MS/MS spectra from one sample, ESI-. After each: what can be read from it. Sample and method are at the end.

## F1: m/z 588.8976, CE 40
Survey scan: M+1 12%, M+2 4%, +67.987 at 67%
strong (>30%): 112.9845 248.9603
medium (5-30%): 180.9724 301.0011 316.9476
Reads as inorganic or metal-containing ion. Retention time: 10.9 min.

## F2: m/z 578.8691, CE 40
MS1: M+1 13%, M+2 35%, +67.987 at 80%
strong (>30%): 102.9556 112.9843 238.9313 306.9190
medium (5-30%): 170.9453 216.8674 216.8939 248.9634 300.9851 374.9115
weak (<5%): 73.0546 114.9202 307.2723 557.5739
Reads as inorganic or metal-containing ion. Retention time: 10.9 min.

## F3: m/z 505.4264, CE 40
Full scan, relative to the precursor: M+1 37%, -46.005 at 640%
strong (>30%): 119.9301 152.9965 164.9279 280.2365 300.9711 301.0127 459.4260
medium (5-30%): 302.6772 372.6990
Tentative composition C32H57O4-. This ion alone may not settle the call. Some main peaks are unassigned, so the spectrum may be mixed. Retention time: 10.9 min.

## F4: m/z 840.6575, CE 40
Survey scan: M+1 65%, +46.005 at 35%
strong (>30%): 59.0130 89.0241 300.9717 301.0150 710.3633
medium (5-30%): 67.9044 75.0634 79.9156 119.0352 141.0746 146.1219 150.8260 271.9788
Tentative composition C48H90NO10-. Some main peaks are unassigned, so the spectrum may be mixed. Retention time: 10.9 min.

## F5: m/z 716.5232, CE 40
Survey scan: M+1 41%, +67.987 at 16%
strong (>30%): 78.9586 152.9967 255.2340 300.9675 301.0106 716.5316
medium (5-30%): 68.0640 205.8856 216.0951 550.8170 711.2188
Tentative composition C39H75NO8P-. A better scan would help confirm this. Retention time: 10.9 min.

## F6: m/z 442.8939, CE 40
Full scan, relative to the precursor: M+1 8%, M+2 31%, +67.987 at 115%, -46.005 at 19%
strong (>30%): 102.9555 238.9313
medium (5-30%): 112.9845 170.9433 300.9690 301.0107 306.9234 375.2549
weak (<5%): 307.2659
Reads as inorganic or metal-containing ion. Retention time: 10.9 min.

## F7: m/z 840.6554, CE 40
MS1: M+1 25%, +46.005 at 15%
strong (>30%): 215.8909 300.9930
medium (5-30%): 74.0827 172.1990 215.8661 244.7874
Tentative composition C48H90NO10-. A better scan would help confirm this. Some main peaks are unassigned, so the spectrum may be mixed. Retention time: 10.9 min.

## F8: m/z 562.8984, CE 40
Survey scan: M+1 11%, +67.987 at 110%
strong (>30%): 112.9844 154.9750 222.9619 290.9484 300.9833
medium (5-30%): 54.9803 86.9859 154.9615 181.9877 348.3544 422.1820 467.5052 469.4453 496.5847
Reads as inorganic or metal-containing ion. Retention time: 10.9 min.

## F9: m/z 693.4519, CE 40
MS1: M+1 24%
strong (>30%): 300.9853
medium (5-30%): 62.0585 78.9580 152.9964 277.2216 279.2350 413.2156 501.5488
Ion formula C39H66O8P-; adduct and structure open. Some main peaks are unassigned, so the spectrum may be mixed. Retention time: 10.9 min.

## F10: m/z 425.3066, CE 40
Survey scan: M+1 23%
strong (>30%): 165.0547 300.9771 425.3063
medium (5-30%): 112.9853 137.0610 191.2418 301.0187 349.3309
C28H41O3-; most likely C28H42O3 as [M-H]-. No structure assigned. Likely class: Prenol lipids. A better scan would help confirm this. Retention time: 10.9 min.
Fragment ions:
- 165.0547: C9H9O3-
- 425.3063: C28H41O3- precursor
Possible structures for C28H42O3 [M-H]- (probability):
- 0.08 CC(C)=CCCC(C)=CCCC(C)=CCCC1(C)CCc2c(C)c(C)c(O)c(O)c2O1
- 0.06 CC(C)=CCCC(C)=CCCC(C)=CCCC1(C)CCc2c(CO)c(O)cc(C)c2O1
- 0.05 CC(C)=CCCC(C)=CCCC(C)=CCCC1(C)CCc2cc(O)c(CO)c(C)c2O1
- 0.04 CC(C)=CCCC(C)=CCCC(C)=CCCC1(C)CC(O)c2cc(O)c(C)c(C)c2O1
- 0.77 something else

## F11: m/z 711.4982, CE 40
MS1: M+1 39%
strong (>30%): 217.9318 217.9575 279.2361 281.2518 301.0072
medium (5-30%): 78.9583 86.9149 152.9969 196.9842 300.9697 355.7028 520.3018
Tentative composition C40H72O8P-. Some main peaks are unassigned, so the spectrum may be mixed. Retention time: 10.9 min.

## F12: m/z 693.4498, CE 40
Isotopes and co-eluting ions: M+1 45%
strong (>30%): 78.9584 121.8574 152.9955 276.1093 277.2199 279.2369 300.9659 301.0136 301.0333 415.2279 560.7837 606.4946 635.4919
C39H66O8P-; most likely C39H67O8P as [M-H]-. No structure assigned. Retention time: 10.9 min.

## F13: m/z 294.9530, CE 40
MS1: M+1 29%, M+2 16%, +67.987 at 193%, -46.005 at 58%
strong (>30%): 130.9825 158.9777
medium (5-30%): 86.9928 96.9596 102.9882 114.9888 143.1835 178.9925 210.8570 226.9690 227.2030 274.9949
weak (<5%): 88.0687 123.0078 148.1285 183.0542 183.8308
Reads as inorganic or metal-containing ion. Retention time: 10.9 min.

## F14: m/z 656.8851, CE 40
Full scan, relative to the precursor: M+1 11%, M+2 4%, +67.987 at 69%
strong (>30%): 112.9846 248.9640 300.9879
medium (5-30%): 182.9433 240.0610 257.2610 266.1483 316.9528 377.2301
Reads as inorganic or metal-containing ion. Retention time: 10.9 min.

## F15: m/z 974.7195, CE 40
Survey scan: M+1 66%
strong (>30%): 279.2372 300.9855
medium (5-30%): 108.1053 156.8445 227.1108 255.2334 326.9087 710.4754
Tentative composition C57H101NO9P-. A better scan would help confirm this. Retention time: 10.9 min.

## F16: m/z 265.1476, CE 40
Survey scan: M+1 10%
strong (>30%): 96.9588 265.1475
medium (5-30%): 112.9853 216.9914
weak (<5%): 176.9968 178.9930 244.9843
Likely Dodecyl sulfate, CCCCCCCCCCCCOS(=O)(=O)O or a close isomer (C12H26O4S, [M-H]-). Likely class: Organic sulfuric acids and derivatives. Retention time: 10.9 min.
Fragment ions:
- 96.9588: HO4S-
- 265.1475: C12H25O4S- precursor
Possible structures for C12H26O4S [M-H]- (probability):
- 0.88 Dodecyl sulfate, CCCCCCCCCCCCOS(=O)(=O)O
- 0.12 something else

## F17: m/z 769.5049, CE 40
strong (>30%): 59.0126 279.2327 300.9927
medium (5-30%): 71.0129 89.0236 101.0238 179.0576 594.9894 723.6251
Tentative composition C42H74O10P-. A better scan would help confirm this. The spectrum may be mixed. Retention time: 10.8 min.

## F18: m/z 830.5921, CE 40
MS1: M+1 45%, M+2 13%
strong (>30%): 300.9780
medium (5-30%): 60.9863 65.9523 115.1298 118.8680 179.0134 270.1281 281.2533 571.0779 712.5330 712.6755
Tentative composition C45H85NO10P-. Retention time: 10.9 min.

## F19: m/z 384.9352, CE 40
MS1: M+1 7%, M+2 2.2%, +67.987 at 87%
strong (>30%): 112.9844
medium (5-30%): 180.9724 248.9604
Probably not a sample metabolite as such: salt cluster ion, C6O6F9Na2-. Retention time: 10.9 min.

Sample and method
Organism or sample type: Triticum aestivum
Instrument: Thermo Q Exactive HF-X Orbitrap
Strain: Zhoumai 22
Material: grain
Method: negative polarity, C18
Extract: 80% methanol
This injection: sample source: wheat grains; cultivar: ZM22
Study: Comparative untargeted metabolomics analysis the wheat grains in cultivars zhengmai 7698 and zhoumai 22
